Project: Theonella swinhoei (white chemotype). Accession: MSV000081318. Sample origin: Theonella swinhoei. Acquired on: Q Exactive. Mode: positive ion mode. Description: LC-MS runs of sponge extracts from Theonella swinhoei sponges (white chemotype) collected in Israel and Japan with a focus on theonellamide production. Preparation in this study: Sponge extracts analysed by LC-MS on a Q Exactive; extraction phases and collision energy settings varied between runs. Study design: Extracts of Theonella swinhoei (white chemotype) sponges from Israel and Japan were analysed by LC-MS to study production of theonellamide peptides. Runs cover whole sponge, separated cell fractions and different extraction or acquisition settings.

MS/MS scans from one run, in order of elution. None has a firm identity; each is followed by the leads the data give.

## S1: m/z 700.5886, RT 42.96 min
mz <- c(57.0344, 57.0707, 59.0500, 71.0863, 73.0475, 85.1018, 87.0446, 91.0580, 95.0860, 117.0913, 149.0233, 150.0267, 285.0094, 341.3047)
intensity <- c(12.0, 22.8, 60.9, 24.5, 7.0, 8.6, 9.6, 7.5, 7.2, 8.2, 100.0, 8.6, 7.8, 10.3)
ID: Low-mass fragments fit 117.0913 C6H13O2+, 95.0860 C7H11+, 87.0446 C4H7O2+, 85.1018 C6H13+, 71.0863 C5H11+, 59.0500 C3H7O+, 57.0707 C4H9+, 57.0344 C3H5O+.

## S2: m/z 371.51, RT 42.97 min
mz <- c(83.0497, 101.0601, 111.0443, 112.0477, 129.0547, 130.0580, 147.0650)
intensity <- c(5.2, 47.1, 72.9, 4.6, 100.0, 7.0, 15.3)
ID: Low-mass fragments fit 111.0443 C6H7O2+, 101.0601 C5H9O2+, 83.0497 C5H7O+.

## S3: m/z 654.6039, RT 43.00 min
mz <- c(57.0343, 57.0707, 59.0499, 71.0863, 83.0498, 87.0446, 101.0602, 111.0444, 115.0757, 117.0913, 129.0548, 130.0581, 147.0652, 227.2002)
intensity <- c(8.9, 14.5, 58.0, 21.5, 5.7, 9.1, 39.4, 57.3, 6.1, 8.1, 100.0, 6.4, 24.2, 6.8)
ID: Low-mass fragments fit 117.0913 C6H13O2+, 115.0757 C6H11O2+, 111.0444 C6H7O2+, 101.0602 C5H9O2+, 87.0446 C4H7O2+, 83.0498 C5H7O+, 71.0863 C5H11+, 59.0499 C3H7O+, 57.0707 C4H9+, 57.0343 C3H5O+.

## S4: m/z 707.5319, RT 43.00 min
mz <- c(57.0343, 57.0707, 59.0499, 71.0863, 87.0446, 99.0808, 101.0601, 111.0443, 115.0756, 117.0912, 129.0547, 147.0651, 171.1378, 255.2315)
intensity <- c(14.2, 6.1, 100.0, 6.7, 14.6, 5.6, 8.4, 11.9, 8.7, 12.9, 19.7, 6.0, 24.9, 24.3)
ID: Low-mass fragments fit 117.0912 C6H13O2+, 115.0756 C6H11O2+, 111.0443 C6H7O2+, 101.0601 C5H9O2+, 99.0808 C6H11O+, 87.0446 C4H7O2+, 71.0863 C5H11+, 59.0499 C3H7O+, 57.0707 C4H9+, 57.0343 C3H5O+.

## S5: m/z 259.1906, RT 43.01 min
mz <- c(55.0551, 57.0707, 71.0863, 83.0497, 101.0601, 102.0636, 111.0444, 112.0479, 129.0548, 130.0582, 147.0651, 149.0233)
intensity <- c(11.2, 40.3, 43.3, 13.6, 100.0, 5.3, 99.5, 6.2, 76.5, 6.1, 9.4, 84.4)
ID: Low-mass fragments fit 101.0601 C5H9O2+, 83.0497 C5H7O+, 71.0863 C5H11+, 57.0707 C4H9+, 55.0551 C4H7+.

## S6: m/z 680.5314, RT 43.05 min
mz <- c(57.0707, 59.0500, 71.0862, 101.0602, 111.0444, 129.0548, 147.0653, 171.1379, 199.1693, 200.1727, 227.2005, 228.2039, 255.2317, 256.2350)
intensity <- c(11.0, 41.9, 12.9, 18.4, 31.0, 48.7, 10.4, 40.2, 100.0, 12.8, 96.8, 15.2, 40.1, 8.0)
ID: Low-mass fragments fit 111.0444 C6H7O2+, 101.0602 C5H9O2+, 71.0862 C5H11+, 59.0500 C3H7O+, 57.0707 C4H9+.

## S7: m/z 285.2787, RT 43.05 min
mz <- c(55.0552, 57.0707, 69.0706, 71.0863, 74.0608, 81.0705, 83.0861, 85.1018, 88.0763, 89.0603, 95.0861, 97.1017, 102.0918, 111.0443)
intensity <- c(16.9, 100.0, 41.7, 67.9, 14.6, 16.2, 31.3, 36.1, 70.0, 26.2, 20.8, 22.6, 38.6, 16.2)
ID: Low-mass fragments fit 97.1017 C7H13+, 89.0603 C4H9O2+, 85.1018 C6H13+, 83.0861 C6H11+, 81.0705 C6H9+, 74.0608 C3H8NO+, 71.0863 C5H11+, 69.0706 C5H9+, 57.0707 C4H9+. Possible markers: 89.0603 (polyethylene glycol unit).

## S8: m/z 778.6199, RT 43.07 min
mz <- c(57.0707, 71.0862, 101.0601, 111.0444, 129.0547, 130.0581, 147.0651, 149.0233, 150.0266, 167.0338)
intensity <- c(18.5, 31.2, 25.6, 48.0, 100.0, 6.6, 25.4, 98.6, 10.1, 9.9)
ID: Low-mass fragments fit 111.0444 C6H7O2+, 101.0601 C5H9O2+, 71.0862 C5H11+, 57.0707 C4H9+.

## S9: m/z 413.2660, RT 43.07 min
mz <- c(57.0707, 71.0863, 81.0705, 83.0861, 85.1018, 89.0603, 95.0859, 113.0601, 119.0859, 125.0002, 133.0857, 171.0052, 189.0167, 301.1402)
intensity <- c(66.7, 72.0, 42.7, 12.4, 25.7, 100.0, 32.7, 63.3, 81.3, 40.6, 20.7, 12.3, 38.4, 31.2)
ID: Low-mass fragments fit 119.0859 C9H11+, 113.0601 C6H9O2+, 95.0859 C7H11+, 89.0603 C4H9O2+, 85.1018 C6H13+, 83.0861 C6H11+, 81.0705 C6H9+, 71.0863 C5H11+, 57.0707 C4H9+. Possible markers: 89.0603 (polyethylene glycol unit).

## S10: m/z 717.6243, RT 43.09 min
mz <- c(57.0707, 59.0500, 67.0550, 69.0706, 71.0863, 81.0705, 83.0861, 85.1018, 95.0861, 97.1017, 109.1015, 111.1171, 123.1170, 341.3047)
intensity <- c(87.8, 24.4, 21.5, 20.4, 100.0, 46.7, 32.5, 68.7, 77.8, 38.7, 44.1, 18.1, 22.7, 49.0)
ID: Low-mass fragments fit 123.1170 C9H15+, 111.1171 C8H15+, 109.1015 C8H13+, 97.1017 C7H13+, 95.0861 C7H11+, 85.1018 C6H13+, 83.0861 C6H11+, 81.0705 C6H9+, 71.0863 C5H11+, 69.0706 C5H9+, 67.0550 C5H7+, 59.0500 C3H7O+, 57.0707 C4H9+.

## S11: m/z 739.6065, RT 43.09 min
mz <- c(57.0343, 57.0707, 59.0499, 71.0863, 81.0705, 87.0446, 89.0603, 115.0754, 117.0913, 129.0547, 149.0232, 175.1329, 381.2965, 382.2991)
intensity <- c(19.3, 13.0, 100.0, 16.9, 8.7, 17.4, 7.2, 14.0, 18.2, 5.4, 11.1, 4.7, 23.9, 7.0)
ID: Low-mass fragments fit 117.0913 C6H13O2+, 89.0603 C4H9O2+, 87.0446 C4H7O2+, 81.0705 C6H9+, 71.0863 C5H11+, 59.0499 C3H7O+, 57.0707 C4H9+, 57.0343 C3H5O+.

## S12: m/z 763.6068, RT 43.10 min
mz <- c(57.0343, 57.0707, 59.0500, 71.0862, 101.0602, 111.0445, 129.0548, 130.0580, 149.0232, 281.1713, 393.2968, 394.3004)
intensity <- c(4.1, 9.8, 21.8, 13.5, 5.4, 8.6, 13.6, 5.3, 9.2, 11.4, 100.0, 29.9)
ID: Low-mass fragments fit 111.0445 C6H7O2+, 101.0602 C5H9O2+, 71.0862 C5H11+, 59.0500 C3H7O+, 57.0707 C4H9+.

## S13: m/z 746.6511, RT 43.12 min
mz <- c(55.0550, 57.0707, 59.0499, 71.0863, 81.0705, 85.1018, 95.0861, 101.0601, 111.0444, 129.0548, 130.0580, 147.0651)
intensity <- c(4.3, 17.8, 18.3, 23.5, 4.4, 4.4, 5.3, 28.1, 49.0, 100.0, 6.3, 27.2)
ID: Low-mass fragments fit 111.0444 C6H7O2+, 101.0601 C5H9O2+, 95.0861 C7H11+, 71.0863 C5H11+, 59.0499 C3H7O+, 57.0707 C4H9+.

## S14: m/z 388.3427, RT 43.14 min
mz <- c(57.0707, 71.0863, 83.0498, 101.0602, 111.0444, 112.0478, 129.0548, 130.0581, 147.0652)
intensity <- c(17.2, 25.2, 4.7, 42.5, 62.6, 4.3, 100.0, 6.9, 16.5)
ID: Low-mass fragments fit 111.0444 C6H7O2+, 101.0602 C5H9O2+, 71.0863 C5H11+, 57.0707 C4H9+.

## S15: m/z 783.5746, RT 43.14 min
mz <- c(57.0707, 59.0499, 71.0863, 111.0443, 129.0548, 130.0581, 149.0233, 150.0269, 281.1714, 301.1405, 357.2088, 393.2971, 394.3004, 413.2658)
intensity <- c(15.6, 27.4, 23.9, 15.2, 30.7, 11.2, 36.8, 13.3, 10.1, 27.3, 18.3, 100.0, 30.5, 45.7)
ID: Low-mass fragments fit 111.0443 C6H7O2+, 71.0863 C5H11+, 59.0499 C3H7O+, 57.0707 C4H9+.

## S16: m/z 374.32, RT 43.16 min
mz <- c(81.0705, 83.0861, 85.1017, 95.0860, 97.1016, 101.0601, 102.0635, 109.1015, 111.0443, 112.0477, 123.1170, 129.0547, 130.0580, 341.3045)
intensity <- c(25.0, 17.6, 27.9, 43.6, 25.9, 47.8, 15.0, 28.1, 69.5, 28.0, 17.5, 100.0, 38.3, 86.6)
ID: Low-mass fragments fit 123.1170 C9H15+, 111.0443 C6H7O2+, 109.1015 C8H13+, 101.0601 C5H9O2+, 97.1016 C7H13+, 95.0860 C7H11+, 85.1017 C6H13+, 83.0861 C6H11+, 81.0705 C6H9+.

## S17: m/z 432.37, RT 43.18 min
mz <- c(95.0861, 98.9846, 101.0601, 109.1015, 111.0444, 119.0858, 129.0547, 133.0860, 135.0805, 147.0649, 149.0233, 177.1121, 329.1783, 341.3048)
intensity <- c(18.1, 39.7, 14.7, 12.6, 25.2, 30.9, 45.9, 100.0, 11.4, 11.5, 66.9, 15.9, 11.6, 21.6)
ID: Low-mass fragments fit 119.0858 C9H11+, 111.0444 C6H7O2+, 109.1015 C8H13+, 101.0601 C5H9O2+, 95.0861 C7H11+.

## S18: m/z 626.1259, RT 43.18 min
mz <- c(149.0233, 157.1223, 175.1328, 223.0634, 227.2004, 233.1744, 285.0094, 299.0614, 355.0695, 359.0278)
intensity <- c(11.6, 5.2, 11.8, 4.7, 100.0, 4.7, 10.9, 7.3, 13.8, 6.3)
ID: Likely siloxane background ion. This scan alone may not settle the call.

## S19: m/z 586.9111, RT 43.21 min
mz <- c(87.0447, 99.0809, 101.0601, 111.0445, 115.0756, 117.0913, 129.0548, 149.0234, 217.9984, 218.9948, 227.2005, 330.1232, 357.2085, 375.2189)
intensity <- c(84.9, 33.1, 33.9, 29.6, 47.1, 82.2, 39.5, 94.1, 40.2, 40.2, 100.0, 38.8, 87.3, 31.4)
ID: Low-mass fragments fit 117.0913 C6H13O2+, 115.0756 C6H11O2+, 111.0445 C6H7O2+, 101.0601 C5H9O2+, 99.0809 C6H11O+, 87.0447 C4H7O2+.

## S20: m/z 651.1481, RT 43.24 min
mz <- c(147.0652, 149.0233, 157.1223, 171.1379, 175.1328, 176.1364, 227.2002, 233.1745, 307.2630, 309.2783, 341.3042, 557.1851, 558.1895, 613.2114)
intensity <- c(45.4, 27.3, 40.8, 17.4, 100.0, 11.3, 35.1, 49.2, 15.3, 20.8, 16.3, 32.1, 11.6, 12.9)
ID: No annotation.

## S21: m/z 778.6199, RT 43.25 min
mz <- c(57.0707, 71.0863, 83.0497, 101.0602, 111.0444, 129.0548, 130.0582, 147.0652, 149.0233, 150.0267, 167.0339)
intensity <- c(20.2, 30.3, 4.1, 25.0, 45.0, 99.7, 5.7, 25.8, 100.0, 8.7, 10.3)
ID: Low-mass fragments fit 111.0444 C6H7O2+, 101.0602 C5H9O2+, 71.0863 C5H11+, 57.0707 C4H9+.

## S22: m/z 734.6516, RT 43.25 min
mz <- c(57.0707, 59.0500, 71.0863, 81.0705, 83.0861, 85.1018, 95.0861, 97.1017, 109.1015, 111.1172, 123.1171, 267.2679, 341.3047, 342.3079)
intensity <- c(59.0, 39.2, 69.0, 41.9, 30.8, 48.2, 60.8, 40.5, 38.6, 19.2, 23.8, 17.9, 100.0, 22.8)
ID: Low-mass fragments fit 123.1171 C9H15+, 111.1172 C8H15+, 109.1015 C8H13+, 97.1017 C7H13+, 95.0861 C7H11+, 85.1018 C6H13+, 83.0861 C6H11+, 81.0705 C6H9+, 71.0863 C5H11+, 59.0500 C3H7O+, 57.0707 C4H9+.

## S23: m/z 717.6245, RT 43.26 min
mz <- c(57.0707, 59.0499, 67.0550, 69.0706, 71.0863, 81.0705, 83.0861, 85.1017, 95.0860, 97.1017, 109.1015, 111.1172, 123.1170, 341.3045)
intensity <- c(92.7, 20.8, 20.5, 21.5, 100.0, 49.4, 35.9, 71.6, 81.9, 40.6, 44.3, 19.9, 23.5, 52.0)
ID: Low-mass fragments fit 123.1170 C9H15+, 111.1172 C8H15+, 109.1015 C8H13+, 97.1017 C7H13+, 95.0860 C7H11+, 85.1017 C6H13+, 83.0861 C6H11+, 81.0705 C6H9+, 71.0863 C5H11+, 69.0706 C5H9+, 67.0550 C5H7+, 59.0499 C3H7O+, 57.0707 C4H9+.

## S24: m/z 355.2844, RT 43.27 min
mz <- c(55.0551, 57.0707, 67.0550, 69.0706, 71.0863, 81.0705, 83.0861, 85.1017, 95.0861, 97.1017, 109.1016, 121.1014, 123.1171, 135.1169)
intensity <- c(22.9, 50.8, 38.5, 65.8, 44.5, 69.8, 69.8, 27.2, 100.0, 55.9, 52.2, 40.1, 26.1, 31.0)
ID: Low-mass fragments fit 123.1171 C9H15+, 121.1014 C9H13+, 109.1016 C8H13+, 97.1017 C7H13+, 95.0861 C7H11+, 85.1017 C6H13+, 83.0861 C6H11+, 81.0705 C6H9+, 71.0863 C5H11+, 69.0706 C5H9+, 67.0550 C5H7+, 57.0707 C4H9+, 55.0551 C4H7+.

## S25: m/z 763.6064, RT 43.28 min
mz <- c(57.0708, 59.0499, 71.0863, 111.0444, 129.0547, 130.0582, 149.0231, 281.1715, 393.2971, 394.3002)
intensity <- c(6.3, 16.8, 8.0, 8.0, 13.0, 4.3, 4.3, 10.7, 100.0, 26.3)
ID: Low-mass fragments fit 111.0444 C6H7O2+, 71.0863 C5H11+, 59.0499 C3H7O+, 57.0708 C4H9+.

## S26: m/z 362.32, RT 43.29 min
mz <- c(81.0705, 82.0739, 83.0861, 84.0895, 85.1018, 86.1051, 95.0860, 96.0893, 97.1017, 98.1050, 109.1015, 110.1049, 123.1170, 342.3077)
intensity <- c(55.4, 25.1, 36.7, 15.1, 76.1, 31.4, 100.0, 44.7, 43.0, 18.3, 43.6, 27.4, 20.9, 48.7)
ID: Low-mass fragments fit 123.1170 C9H15+, 109.1015 C8H13+, 97.1017 C7H13+, 95.0860 C7H11+, 85.1018 C6H13+, 83.0861 C6H11+, 81.0705 C6H9+.

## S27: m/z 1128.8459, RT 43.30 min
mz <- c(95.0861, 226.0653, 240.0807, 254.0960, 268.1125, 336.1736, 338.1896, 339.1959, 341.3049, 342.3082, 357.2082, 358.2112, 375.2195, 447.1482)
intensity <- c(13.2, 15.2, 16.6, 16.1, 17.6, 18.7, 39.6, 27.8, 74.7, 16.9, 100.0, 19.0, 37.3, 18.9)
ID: Low-mass fragments fit 95.0861 C7H11+.

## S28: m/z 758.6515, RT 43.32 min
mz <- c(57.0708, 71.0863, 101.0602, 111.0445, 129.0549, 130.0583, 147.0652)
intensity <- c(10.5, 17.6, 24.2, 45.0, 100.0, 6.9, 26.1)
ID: Low-mass fragments fit 129.0549 C6H9O3+, 111.0445 C6H7O2+, 101.0602 C5H9O2+, 71.0863 C5H11+.

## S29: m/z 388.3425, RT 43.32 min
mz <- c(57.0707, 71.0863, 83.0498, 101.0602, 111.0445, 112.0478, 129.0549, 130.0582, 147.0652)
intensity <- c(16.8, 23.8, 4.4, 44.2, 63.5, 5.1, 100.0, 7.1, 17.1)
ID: Low-mass fragments fit 129.0549 C6H9O3+, 111.0445 C6H7O2+, 101.0602 C5H9O2+, 71.0863 C5H11+, 57.0707 C4H9+.
